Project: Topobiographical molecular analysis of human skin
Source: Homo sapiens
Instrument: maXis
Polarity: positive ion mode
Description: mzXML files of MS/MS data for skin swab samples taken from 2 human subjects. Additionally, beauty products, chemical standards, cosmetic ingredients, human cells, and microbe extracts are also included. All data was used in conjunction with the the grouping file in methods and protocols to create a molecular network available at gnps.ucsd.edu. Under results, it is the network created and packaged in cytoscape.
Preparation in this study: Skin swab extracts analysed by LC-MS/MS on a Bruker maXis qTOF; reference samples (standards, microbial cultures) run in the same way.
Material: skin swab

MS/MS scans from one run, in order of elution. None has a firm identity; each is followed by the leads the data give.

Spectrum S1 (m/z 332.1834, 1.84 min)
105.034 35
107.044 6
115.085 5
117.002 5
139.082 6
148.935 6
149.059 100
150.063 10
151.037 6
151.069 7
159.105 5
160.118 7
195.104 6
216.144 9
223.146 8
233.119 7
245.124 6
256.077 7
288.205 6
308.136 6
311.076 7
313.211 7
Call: Ion formula probably C19H26NO4+. This scan alone may not settle the call.
Assigned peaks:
  105.034 = C7H5O+
  149.059 = C9H9O2+
  151.037 = C8H7O3+
  223.146 = C17H19+

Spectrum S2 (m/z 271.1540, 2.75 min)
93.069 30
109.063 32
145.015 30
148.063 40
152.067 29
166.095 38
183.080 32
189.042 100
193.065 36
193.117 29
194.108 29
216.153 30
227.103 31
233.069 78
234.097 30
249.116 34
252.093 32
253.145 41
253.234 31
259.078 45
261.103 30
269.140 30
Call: Ion formula probably C14H23O5+. Another ion of the same compound would help confirm this.

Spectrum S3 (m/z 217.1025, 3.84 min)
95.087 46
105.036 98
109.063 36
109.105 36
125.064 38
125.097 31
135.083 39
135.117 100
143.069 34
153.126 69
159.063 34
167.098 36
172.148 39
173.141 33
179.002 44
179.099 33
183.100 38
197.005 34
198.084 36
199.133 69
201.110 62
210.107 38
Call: Ion formula probably C9H17N2O2S+. This scan alone may not settle the call.

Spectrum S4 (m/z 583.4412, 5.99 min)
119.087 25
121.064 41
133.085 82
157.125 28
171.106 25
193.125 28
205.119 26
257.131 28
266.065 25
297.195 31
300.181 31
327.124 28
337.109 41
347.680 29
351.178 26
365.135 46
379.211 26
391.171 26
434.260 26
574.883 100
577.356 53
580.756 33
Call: Ion formula probably C30H63O10+.

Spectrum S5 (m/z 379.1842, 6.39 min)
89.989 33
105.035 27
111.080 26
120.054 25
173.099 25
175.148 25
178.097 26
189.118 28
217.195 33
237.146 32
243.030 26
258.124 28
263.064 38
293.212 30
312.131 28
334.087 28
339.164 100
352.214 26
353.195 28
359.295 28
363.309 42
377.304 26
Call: Ion formula probably C22H28NaO4+. Another ion of the same compound would help confirm this.

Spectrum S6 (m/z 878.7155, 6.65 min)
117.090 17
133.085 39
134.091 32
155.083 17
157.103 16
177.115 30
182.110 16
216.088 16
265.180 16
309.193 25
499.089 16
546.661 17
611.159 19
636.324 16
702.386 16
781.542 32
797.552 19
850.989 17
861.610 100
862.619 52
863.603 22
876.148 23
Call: Ion formula probably C56H96NO6+. This scan alone may not settle the call.

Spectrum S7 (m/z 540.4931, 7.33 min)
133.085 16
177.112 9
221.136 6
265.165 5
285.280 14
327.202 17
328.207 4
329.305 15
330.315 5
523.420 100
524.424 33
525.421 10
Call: Ion formula probably C33H66NO4+. Some main peaks are unassigned, so the spectrum may be mixed.

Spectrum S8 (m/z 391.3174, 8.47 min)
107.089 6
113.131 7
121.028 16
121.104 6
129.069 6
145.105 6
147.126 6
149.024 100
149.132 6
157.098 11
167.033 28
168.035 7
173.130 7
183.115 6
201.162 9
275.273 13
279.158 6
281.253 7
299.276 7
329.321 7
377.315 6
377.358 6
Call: Ion formula probably C25H43O3+. This spectrum alone may not be enough to confirm it.
